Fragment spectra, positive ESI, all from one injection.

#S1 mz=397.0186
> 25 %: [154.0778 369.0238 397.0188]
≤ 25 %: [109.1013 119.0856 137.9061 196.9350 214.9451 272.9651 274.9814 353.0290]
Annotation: Mass differences fit CO to 369.0238, CO2 to 353.0290. By mass alone: 109.1013 C8H13+. Ranked ion formulas (unconfirmed): C16H15BrFN2O4+, score 0.08. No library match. Observed at 7.1 min.

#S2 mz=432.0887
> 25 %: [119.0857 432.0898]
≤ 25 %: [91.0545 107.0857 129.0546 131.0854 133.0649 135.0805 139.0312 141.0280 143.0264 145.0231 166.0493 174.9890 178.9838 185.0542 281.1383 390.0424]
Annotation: Mass differences fit C3H6 to 390.0424. By mass alone: 135.0805 C9H11O+, 131.0854 C10H11+, 119.0857 C9H11+, 107.0857 C8H11+, 91.0545 C7H7+. No formula scored well. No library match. Observed at 7.0 min.

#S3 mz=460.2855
> 25 %: [119.0856 [C9H11+] 460.2856 [precursor]]
≤ 25 %: [107.0856 [C8H11+] 133.0650 [C9H9O+] 135.0805 [C9H11O+] 162.0919 252.1391 280.1692 [C19H22NO+ (C11H16O2 lost)] 294.1849 [C20H24NO+ (C10H14O2 lost)] 295.1921 [C20H25NO+•] 310.1802 [C20H24NO2+ (C10H14O lost)] 312.1951 [C20H26NO2+ (C10H12O lost)] 415.2133 416.2203 [C27H30NO3+ (C3H8 lost)] 417.2304 [C27H31NO3+•] 418.2449 432.2559 444.2553 [C29H34NO3+ (CH4 lost)] 445.2603 [C29H35NO3+•]]
Annotation: Ion formula probably C30H38NO3+. This scan alone may not settle the call. (p = 0.65). Observed at 6.9 min.

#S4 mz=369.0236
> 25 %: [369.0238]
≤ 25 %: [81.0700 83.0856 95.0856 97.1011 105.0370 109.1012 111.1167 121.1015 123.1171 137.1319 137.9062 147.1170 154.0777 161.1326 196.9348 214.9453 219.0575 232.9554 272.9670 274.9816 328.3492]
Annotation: Likely inorganic or metal-containing ion. (p = 0.80). Observed at 7.1 min.

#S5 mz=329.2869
> 25 %: [329.2872 [precursor]]
≤ 25 %: [77.0058 [C2H5OS+] 81.0701 [C6H9+] 83.0857 [C6H11+] 85.1013 [C6H13+] 87.0264 [C4H7S+] 91.0212 [C3H7OS+] 95.0856 [C7H11+] 97.1012 [C7H13+] 101.0419 [C5H9S+] 109.1013 [C8H13+] 111.1169 [C8H15+] 115.0578 [C6H11S+] 119.0523 [C5H11OS+] 123.1169 [C9H15+] 125.1320 [C9H17+] 129.0731 [C7H13S+] 133.0679 [C6H13OS+ (C14H28 lost)] 137.1327 [C10H17+ (C10H24OS lost)] 213.1667 [C13H25S+ (C7H16O lost)] 231.1780 [C13H27OS+ (C7H14 lost)] 311.2761 [C20H39S+ (H2O lost)]]
Annotation: C20H41OS+; most likely C20H40OS as [M+H]+. No structure assigned. (p = 0.75). Observed at 7.0 min.

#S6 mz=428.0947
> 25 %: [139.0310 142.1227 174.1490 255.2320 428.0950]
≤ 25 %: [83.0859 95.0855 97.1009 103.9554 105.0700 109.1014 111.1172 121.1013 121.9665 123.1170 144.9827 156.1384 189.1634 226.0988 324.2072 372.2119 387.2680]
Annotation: By mass alone: 174.1490 C9H20NO2+, 142.1227 C8H16NO+, 105.0700 C8H9+, 95.0855 C7H11+. No formula scored well. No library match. Observed at 7.1 min.

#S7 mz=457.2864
> 25 %: [345.1617 [C20H26O3P+ (C8H16 lost)] 401.2244 [C24H34O3P+ (C4H8 lost)]]
≤ 25 %: [289.0987 [C16H18O3P+ (C12H24 lost)] 457.2866 [precursor]]
Annotation: C28H42O3P+; most likely C28H41O3P as [M+H]+. No structure assigned. (p = 0.71). Observed at 7.0 min.
Structure candidates for C28H41O3P [M+H]+, most likely first: CC(C)(C)c1cc(C(C)(C)C)c2op(O)oc3c(C(C)(C)C)cc(C(C)(C)C)cc3c2c1 0.27 | other 0.73

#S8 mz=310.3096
> 25 %: [97.1012 [C7H13+] 275.2730 [C20H35+ (H2O + NH3 lost)] 293.2829 [C20H37O+ (NH3 lost)] 310.3106 [precursor]]
≤ 25 %: [81.0702 [C6H9+] 83.0858 [C6H11+] 85.1013 [C6H13+] 95.0856 [C7H11+] 97.0648 [C6H9O+] 100.0754 [C5H10NO+] 107.0855 [C8H11+] 109.1014 [C8H13+] 111.0803 [C7H11O+ (C13H29N lost)] 111.1169 [C8H15+ (C12H25NO lost)] 121.1016 [C9H13+ (C11H27NO lost)] 123.1168 [C9H15+ (C11H25NO lost)] 125.1328 [C9H17+ (C11H23NO lost)] 128.1065 [C7H14NO+ (C13H26 lost)] 135.1166 [C10H15+ (C10H25NO lost)] 149.1326 [C11H17+ (C9H23NO lost)] 177.1645 228.2324 [C14H30NO+ (C6H10 lost)]]
Annotation: C20H40NO+; most likely C20H39NO as [M+H]+. No structure assigned. (p = 0.81). Observed at 6.9 min.

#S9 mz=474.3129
> 25 %: [345.1613 [C20H26O3P+ (C8H19N lost)] 401.2246 [C24H34O3P+ (C4H11N lost)] 457.2864 [C28H42O3P+ (NH3 lost)]]
≤ 25 %: [95.0857 [C7H11+] 107.0857 109.1014 113.0597 119.0855 [C9H11+] 133.1009 289.0995 [C16H18O3P+ (C12H27N lost)] 309.2787]
Annotation: Ion formula probably C28H45NO3P+. This scan alone may not settle the call. (p = 0.67). Observed at 7.0 min.

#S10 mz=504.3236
> 25 %: [319.1091 [C17H20O4P+ (C12H27N lost)] 375.1720 [C21H28O4P+ (C8H19N lost)] 431.2344 [C25H36O4P+ (C4H11N lost)] 487.2971 [C29H44O4P+ (NH3 lost)]]
≤ 25 %: [263.0465 [C13H12O4P+] 313.2732]
Annotation: [M+NH4]+ of C29H43O4P; best candidate, uncertain: CC(C)(C)c1cc2c(c(C(C)(C)C)c1)OP(=O)(O)Oc1c(cc(C(C)(C)C)cc1C(C)(C)C)C2. (p = 0.63). Observed at 6.9 min.
Structure candidates for C29H43O4P [M+NH4]+, most likely first: CC(C)(C)c1cc2c(c(C(C)(C)C)c1)OP(=O)(O)Oc1c(cc(C(C)(C)C)cc1C(C)(C)C)C2 0.63 | other 0.37

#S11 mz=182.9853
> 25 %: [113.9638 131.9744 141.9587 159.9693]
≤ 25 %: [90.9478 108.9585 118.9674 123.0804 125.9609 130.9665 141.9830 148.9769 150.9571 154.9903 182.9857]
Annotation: Likely inorganic or metal-containing ion. (p = 0.80). Observed at 7.1 min.

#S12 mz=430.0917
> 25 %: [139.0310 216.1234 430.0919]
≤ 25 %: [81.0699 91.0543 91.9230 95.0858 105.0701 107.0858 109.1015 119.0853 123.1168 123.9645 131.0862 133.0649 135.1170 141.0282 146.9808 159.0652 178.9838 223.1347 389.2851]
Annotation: By mass alone: 135.1170 C10H15+, 131.0862 C10H11+, 123.1168 C9H15+, 119.0853 C9H11+, 109.1015 C8H13+, 107.0858 C8H11+, 105.0701 C8H9+, 95.0858 C7H11+, 91.0543 C7H7+, 81.0699 C6H9+. No formula scored well. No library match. Observed at 7.1 min.

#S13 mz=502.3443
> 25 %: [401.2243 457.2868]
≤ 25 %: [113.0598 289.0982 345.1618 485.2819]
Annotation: Mass differences fit C2H7N to 457.2868. By mass alone: 113.0598 C6H9O2+. Ranked ion formulas (unconfirmed): C30H49NO3P+, score 0.14. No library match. Observed at 7.0 min.

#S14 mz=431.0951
> 25 %: [431.0953 [precursor]]
≤ 25 %: [81.0700 [C6H9+] 93.0696 [C7H9+] 95.0857 [C7H11+] 107.0857 [C8H11+] 109.1014 [C8H13+] 113.0598 [C6H9O2+] 121.1015 [C9H13+] 123.1169 [C9H15+] 133.1011 [C10H13+] 135.1164 [C10H15+] 139.0308 140.0344 141.0279 149.1320 [C11H17+] 163.1483 263.0470 319.1095 375.1738 389.0483 [C16H14NaO10+ (C3H6 lost)] 390.2897 413.3806]
Annotation: Ion formula probably C19H20NaO10+. This scan alone may not settle the call. (p = 0.79). Observed at 7.0 min.

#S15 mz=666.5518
> 25 %: [145.1223 [C8H17O2+]]
≤ 25 %: [323.2946 [C21H39O2+] 447.3481]
Annotation: Ion formula probably C36H76NO9+. (p = 0.52). Observed at 7.0 min.
Structure candidates for C36H72O9 [M+NH4]+, most likely first: CCCCCCCCCCCCCCCCCC(=O)OCCOCCOCCOCCOCCOCCOCCOCCCC 0.49 | other 0.51

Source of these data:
Organism: Homo sapiens
Instrument: Q Exactive
This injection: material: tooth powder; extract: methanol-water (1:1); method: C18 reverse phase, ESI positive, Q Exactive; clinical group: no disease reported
Project: phase2 1000 teeth
MassIVE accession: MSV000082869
